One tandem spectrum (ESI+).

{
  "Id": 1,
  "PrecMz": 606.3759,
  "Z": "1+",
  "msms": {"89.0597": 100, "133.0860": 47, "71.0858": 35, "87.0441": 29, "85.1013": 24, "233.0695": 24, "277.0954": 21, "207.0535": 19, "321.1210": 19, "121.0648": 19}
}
Best ion formula, uncertain: C30H57NO9P+. Another ion of the same compound would help confirm this. RT = 397 s.
Peaks: 71.0858 C5H11+; 85.1013 C6H13+; 87.0441 C4H7O2+; 89.0597 C4H9O2+; 121.0648 C8H9O+; 207.0535 C10H9NO4+•; 277.0954 C14H15NO5+•; 321.1210 C16H19NO6+•

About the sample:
Sample origin: Homo sapiens
Instrument: Q Exactive
Study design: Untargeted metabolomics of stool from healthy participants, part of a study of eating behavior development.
Method: C18 RP-UHPLC, Q Exactive, positive mode
Material: stool
Clinical group: healthy
Extract: ethanol-water (9:1)
Data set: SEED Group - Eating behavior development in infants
